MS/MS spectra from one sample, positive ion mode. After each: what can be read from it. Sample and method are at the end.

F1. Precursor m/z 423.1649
74.0970	47
119.0860	26	C9H11+
197.0965	26	C14H13O+
199.1116	26	C14H15O+
211.1128	25	C15H15O+
215.1061	26
225.0921	29	C15H13O2+
229.1229	27	C15H17O2+
239.1080	25	C16H15O2+
243.1015	34	C15H15O3+
253.0896	25
257.1169	26
271.0964	26	C16H15O4+
285.1120	41	C17H17O4+
299.1269	26
303.1225	29
345.1322	27
423.1653	100	C21H27O9+ precursor
Ion C21H27O9+, likely [M+H]+ of C21H26O9; structure open. Elutes at 6.3 min.

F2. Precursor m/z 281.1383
105.0704	39	C8H9+
119.0858	55	C9H11+
123.0805	48	C8H11O+
133.1012	51	C10H13+
147.0806	57	C10H11O+
153.0547	45	C8H9O3+
161.0602	44	C10H9O2+
161.0962	90	C11H13O+
175.0753	52	C11H11O2+
175.1117	60	C12H15O+
189.0547	37
189.0911	78	C12H13O2+ loss of C3H8O3
203.1067	95	C13H15O2+ loss of C2H6O3
207.1004	73
221.1158	100
231.1015	35	C14H15O3+ loss of CH6O2
249.1126	47	C14H17O4+ loss of CH4O
281.1417	39	C15H21O5+ precursor
Ion C15H21O5+, likely [M+H]+ of C15H20O5; structure open. Elutes at 6.3 min.

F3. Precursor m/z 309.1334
119.0858	34	C9H11+
133.1015	34	C10H13+
147.0806	45	C10H11O+
157.1012	33	C12H13+
161.0963	55	C11H13O+
175.0756	61	C11H11O2+
175.1116	42	C12H15O+
189.0549	32	C11H9O3+
189.0909	100	C12H13O2+
203.0711	34	C12H11O3+
203.1067	82	C13H15O2+
217.0861	69	C13H13O3+ loss of C3H8O3
217.1223	34	C14H17O2+ loss of C2H4O4
221.1161	32
231.1015	61	C14H15O3+ loss of C2H6O3
231.1381	37	C15H19O2+ loss of CH2O4
249.1124	71	C14H17O4+ loss of C2H4O2
309.1328	49	C16H21O6+ precursor
Ion C16H21O6+, likely [M+H]+ of C16H20O6; structure open. Elutes at 6.3 min.

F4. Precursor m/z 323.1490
147.0803	48	C10H11O+
157.1011	51	C12H13+
159.0804	45	C11H11O+
161.0962	55	C11H13O+
175.0754	66	C11H11O2+
175.1116	58	C12H15O+
185.0962	54	C13H13O+
189.0909	75	C12H13O2+
199.1114	51	C14H15O+
203.0703	73	C12H11O3+
203.1062	100
217.0857	61	C13H13O3+
217.1219	66	C14H17O2+
231.1013	74	C14H15O3+ loss of C3H8O3
245.1170	74	C15H17O3+ loss of C2H6O3
263.1282	54	C15H19O4+ loss of C2H4O2
291.1234	42	C16H19O5+ loss of CH4O
323.1513	45	C17H23O6+ precursor
Ion C17H23O6+, likely [M+H]+ of C17H22O6; structure open. Elutes at 6.3 min.

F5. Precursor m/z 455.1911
74.0971	100
75.1004	13
109.0652	17	C7H9O+
123.0805	12	C8H11O+
133.1012	13	C10H13+
135.0808	12	C9H11O+
161.0959	13	C11H13O+
171.0806	12	C12H11O+
201.0911	14	C13H13O2+
205.0862	14	C12H13O3+
213.0914	13	C14H13O2+
215.1073	12	C14H15O2+
217.0856	13	C13H13O3+
243.1012	12
257.1173	15	C16H17O3+
299.1274	14
345.1340	14	C19H21O6+
455.1965	18	C22H31O10+ precursor
Tentative composition C22H31O10+. Elutes at 6.4 min.

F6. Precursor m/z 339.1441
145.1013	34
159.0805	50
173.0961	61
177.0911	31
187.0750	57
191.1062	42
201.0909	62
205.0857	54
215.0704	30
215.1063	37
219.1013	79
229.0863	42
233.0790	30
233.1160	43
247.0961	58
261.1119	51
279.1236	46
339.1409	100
Losses from the precursor: C2H4O2 to 279.1236, C6H10O5 to 177.0911, C6H12O6 to 159.0805. Low-mass fragments fit 173.0961 C12H13O+, 159.0805 C11H11O+, 145.1013 C11H13+. Elutes at 6.5 min.

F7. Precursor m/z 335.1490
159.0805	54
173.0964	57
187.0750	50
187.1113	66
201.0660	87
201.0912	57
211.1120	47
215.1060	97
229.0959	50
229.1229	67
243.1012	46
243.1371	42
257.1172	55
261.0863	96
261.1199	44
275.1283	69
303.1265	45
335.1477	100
Losses from the precursor: C2H4O2 to 275.1283, C6H10O5 to 173.0964. Low-mass fragments fit 159.0805 C11H11O+. Elutes at 6.6 min.

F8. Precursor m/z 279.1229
131.0858	57	C10H11+
135.0807	43	C9H11O+
145.1013	58	C11H13+
159.0808	100	C11H11O+
159.1170	51	C12H15+
163.0762	36	C10H11O2+
173.0964	77	C12H13O+
177.0912	54	C11H13O2+
187.0755	45	C12H11O2+ loss of C3H8O3
187.1119	43	C13H15O+ loss of C2H4O4
191.1067	72	C12H15O2+ loss of C3H4O3
201.0910	46	C13H13O2+ loss of C2H6O3
205.0857	51	C12H13O3+ loss of C3H6O2
219.0655	35	C12H11O4+ loss of C3H8O
219.1011	100
219.1378	52
247.0972	38	C14H15O4+ loss of CH4O
279.1240	41	C15H19O5+ precursor
Composition C15H19O5+; not identified further. Elutes at 6.6 min.

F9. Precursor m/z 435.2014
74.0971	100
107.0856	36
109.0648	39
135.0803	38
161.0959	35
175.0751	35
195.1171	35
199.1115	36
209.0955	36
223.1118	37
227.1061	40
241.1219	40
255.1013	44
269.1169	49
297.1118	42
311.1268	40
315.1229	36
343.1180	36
Tentative composition C23H31O8+. Elutes at 6.7 min.

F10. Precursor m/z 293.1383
131.0856	37	C10H11+
145.1013	60	C11H13+
159.0806	65	C11H11O+
159.1169	87	C12H15+
173.0962	92	C12H13O+
187.0749	40
187.1119	70	C13H15O+
191.1062	34
201.0552	38
201.0905	46
205.0865	38	C12H13O3+ loss of C4H8O2
205.1223	68	C13H17O2+ loss of C3H4O3
215.1066	67	C14H15O2+ loss of C2H6O3
219.1010	41
233.0793	40
233.1165	100
261.1119	46	C15H17O4+ loss of CH4O
293.1388	55	C16H21O5+ precursor
Composition C16H21O5+; not identified further. Elutes at 6.7 min.

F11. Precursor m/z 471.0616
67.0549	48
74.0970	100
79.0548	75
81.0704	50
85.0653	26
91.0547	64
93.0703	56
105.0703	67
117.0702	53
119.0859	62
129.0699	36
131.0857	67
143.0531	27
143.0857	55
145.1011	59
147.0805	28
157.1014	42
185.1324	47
Low-mass fragments fit 157.1014 C12H13+, 147.0805 C10H11O+, 145.1011 C11H13+, 143.0857 C11H11+, 131.0857 C10H11+, 129.0699 C10H9+, 119.0859 C9H11+, 117.0702 C9H9+, 105.0703 C8H9+, 93.0703 C7H9+, 91.0547 C7H7+, 85.0653 C5H9O+, 81.0704 C6H9+, 79.0548 C6H7+, 74.0970 C4H12N+, 67.0549 C5H7+. Often a marker: 91.0547 (benzyl or tropylium); isomers are possible. Elutes at 6.7 min.

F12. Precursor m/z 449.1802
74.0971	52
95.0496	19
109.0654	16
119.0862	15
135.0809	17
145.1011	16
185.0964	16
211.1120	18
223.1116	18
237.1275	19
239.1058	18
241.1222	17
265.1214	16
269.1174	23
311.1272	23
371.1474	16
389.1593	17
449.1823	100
Losses from the precursor: C2H4O2 to 389.1593, C6H12O6 to 269.1174. Low-mass fragments fit 145.1011 C11H13+, 135.0809 C9H11O+, 119.0862 C9H11+, 109.0654 C7H9O+, 95.0496 C6H7O+, 74.0971 C4H12N+. Elutes at 6.7 min.

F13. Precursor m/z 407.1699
74.0969	34
135.0807	29	C9H11O+
159.0807	30	C11H11O+
161.0959	26	C11H13O+
185.0964	29	C13H13O+
199.1117	31	C14H15O+
213.0911	27	C14H13O2+
227.1067	44	C15H15O2+
241.1227	41	C16H17O2+
255.1017	36	C16H15O3+
269.1178	42	C17H17O3+
283.1331	28	C18H19O3+
287.1279	43	C17H19O4+
297.1127	30	C18H17O4+
301.1437	36	C18H21O4+
329.1394	29	C19H21O5+ loss of C2H6O3
347.1497	27	C19H23O6+ loss of C2H4O2
407.1715	100	C21H27O8+ precursor
Ion C21H27O8+, likely [M+H]+ of C21H26O8; structure open. Elutes at 6.7 min.

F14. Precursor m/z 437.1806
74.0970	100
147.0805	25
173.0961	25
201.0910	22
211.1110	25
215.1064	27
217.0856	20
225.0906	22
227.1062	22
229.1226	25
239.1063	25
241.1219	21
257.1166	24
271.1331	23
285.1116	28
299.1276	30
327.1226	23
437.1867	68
Losses from the precursor: C6H12O6 to 257.1166. Low-mass fragments fit 147.0805 C10H11O+, 74.0970 C4H12N+. Elutes at 6.8 min.

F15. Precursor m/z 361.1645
157.1011	40	C12H13+
171.1169	33	C13H15+
185.0961	49	C13H13O+
199.1122	42	C14H15O+
213.0915	45	C14H13O2+
213.1273	39	C15H17O+
227.1067	59	C15H15O2+
227.1426	33
241.0866	40	C15H13O3+
241.1220	71	C16H17O2+
255.1021	36	C16H15O3+
255.1380	62	C17H19O2+
269.1182	46	C17H17O3+ loss of C3H8O3
283.1333	52	C18H19O3+ loss of C2H6O3
301.1083	33	C17H17O5+ loss of C3H8O
301.1442	62	C18H21O4+ loss of C2H4O2
329.1392	35	C19H21O5+ loss of CH4O
361.1657	100	C20H25O6+ precursor
Ion C20H25O6+, likely [M+H]+ of C20H24O6; structure open. Elutes at 6.8 min.

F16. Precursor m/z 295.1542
84.0449	39
119.0858	45	C9H11+
133.1013	44	C10H13+
147.0804	48	C10H11O+
147.1170	38	C11H15+
161.0961	52	C11H13O+
175.0755	73	C11H11O2+
175.1115	63	C12H15O+
189.0912	56	C12H13O2+
189.1274	75	C13H17O+
203.0705	42
203.1065	56	C13H15O2+ loss of C3H8O3
217.1224	68	C14H17O2+ loss of C2H6O3
220.0291	36
221.0320	100
235.0939	44
235.1327	96	C14H19O3+ loss of C2H4O2
263.1271	37
Composition C16H23O5+; not identified further. Elutes at 6.8 min.

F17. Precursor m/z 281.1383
105.0702	28	C8H9+
119.0858	43	C9H11+
133.0652	27	C9H9O+
133.1013	58	C10H13+
147.0805	63	C10H11O+
161.0600	33	C10H9O2+
161.0961	100	C11H13O+
175.0753	35	C11H11O2+
175.1118	42	C12H15O+
189.0557	24
189.0910	93	C12H13O2+ loss of C3H8O3
193.0849	30
203.1068	52	C13H15O2+ loss of C2H6O3
207.1003	39
217.0859	39	C13H13O3+ loss of C2H8O2
221.0785	26
221.1155	64
249.1120	41	C14H17O4+ loss of CH4O
Ion C15H21O5+, likely [M+H]+ of C15H20O5; structure open. Elutes at 6.8 min.

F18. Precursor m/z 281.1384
105.0704	39	C8H9+
119.0858	46	C9H11+
133.0648	37	C9H9O+
133.1013	63	C10H13+
147.0807	52	C10H11O+
147.1168	36	C11H15+
161.0598	46	C10H9O2+
161.0962	100	C11H13O+
175.0753	54	C11H11O2+
175.1117	56	C12H15O+
177.0908	29	C11H13O2+
189.0910	73	C12H13O2+ loss of C3H8O3
193.0857	40	C11H13O3+ loss of C4H8O2
203.1066	55	C13H15O2+ loss of C2H6O3
207.0999	43
221.0789	31
221.1157	90
249.1118	39
Ion C15H21O5+, likely [M+H]+ of C15H20O5; structure open. Elutes at 6.9 min.

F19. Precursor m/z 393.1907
185.0967	65	C13H13O+
199.1114	65	C14H15O+
213.0918	87	C14H13O2+
213.1274	73	C15H17O+
227.1071	100	C15H15O2+
231.1009	58
241.1228	83	C16H17O2+
245.1176	62	C15H17O3+
255.1021	88
255.1363	91
259.1329	64	C16H19O3+
273.1129	83	C16H17O4+
283.0966	65
283.1328	58	C18H19O3+
287.1284	76	C17H19O4+
301.1082	62
315.1273	59
315.1576	73
Ion C21H29O7+, likely [M+H]+ of C21H28O7; structure open. Elutes at 6.9 min.

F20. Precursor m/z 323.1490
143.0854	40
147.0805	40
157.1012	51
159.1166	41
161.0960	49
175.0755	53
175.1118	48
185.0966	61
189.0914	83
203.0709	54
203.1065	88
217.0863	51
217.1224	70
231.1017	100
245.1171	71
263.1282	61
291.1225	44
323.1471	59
Losses from the precursor: CH4O to 291.1225, C2H4O2 to 263.1282, C6H10O5 to 161.0960, C6H12O6 to 143.0854. Low-mass fragments fit 157.1012 C12H13+, 147.0805 C10H11O+, 143.0854 C11H11+. Elutes at 6.9 min.

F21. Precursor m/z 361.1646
157.1015	36	C12H13+
185.0959	37	C13H13O+
195.1180	35	C15H15+
199.1121	42	C14H15O+
213.0911	48	C14H13O2+
213.1273	38	C15H17O+
223.1115	34	C16H15O+
227.1069	51	C15H15O2+
227.1441	32	C16H19O+
241.0869	36	C15H13O3+
241.1218	64
255.1373	55
269.1169	45
269.1529	33
283.1324	50
301.1067	34
301.1430	43
361.1650	100	C20H25O6+ precursor
Composition C20H25O6+; not identified further. Elutes at 7.0 min.

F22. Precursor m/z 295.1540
119.0859	48	C9H11+
133.1014	46	C10H13+
147.0806	52	C10H11O+
147.1168	46	C11H15+
157.1016	39	C12H13+
161.0963	57	C11H13O+
175.0753	70	C11H11O2+
175.1120	100	C12H15O+
189.0909	58	C12H13O2+
189.1274	47	C13H17O+
203.0701	39
203.1065	72	C13H15O2+ loss of C3H8O3
217.0864	36	C13H13O3+ loss of C3H10O2
217.1222	97	C14H17O2+ loss of C2H6O3
221.1154	35
235.0939	44
235.1322	92
263.1280	49	C15H19O4+ loss of CH4O
Ion C16H23O5+, likely [M+H]+ of C16H22O5; structure open. Elutes at 7.1 min.

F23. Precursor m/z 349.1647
157.1015	44	C12H13+
173.0961	51	C12H13O+
183.1175	48	C14H15+
187.1117	55	C13H15O+
201.0910	52	C13H13O2+
201.1271	45	C14H17O+
211.1121	57	C15H15O+
215.1071	72	C14H15O2+
229.0853	56
229.1227	77	C15H17O2+
243.1026	52	C15H15O3+
243.1373	55
257.1173	50	C16H17O3+ loss of C3H8O3
271.1327	75	C17H19O3+ loss of C2H6O3
275.0565	44
289.1074	48	C16H17O5+ loss of C3H8O
289.1443	54	C17H21O4+ loss of C2H4O2
349.1639	100	C19H25O6+ precursor
Ion C19H25O6+, likely [M+H]+ of C19H24O6; structure open. Elutes at 7.1 min.

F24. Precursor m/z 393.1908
74.0971	70
119.0858	55	C9H11+
171.1171	56	C13H15+
173.0967	65	C12H13O+
185.0954	56
199.1116	68	C14H15O+
213.0912	64	C14H13O2+
213.1272	54	C15H17O+
227.1064	100	C15H15O2+
241.0869	60
241.1213	73
255.1053	74
255.1329	71
269.1530	52
273.1114	69
287.1641	51	C18H23O3+
301.1459	53
315.1590	67	C19H23O4+ loss of C2H6O3
Ion C21H29O7+, likely [M+H]+ of C21H28O7; structure open. Elutes at 7.1 min.

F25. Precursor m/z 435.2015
74.0971	100
83.0497	43	C5H7O+
109.0651	32	C7H9O+
135.0806	36	C9H11O+
173.0965	46	C12H13O+
175.0758	34	C11H11O2+
213.0914	36	C14H13O2+
225.1279	36	C16H17O+
227.1072	38	C15H15O2+
241.0856	35
241.1218	39
255.1014	43	C16H15O3+
255.1375	37
269.1169	43
283.1330	49	C18H19O3+
297.1115	37
297.1491	43	C19H21O3+
325.1438	32	C20H21O4+
Tentative composition C23H31O8+. Elutes at 7.1 min.

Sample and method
Source given for the study: environmental samples
Mass spectrometer: Q Exactive HF
Preparation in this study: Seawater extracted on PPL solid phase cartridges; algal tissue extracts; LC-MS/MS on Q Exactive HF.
Material: seawater dissolved organic matter
Extract: PPL solid phase extraction
Setting: kelp forest site 1
Water position: Mid_water
Project: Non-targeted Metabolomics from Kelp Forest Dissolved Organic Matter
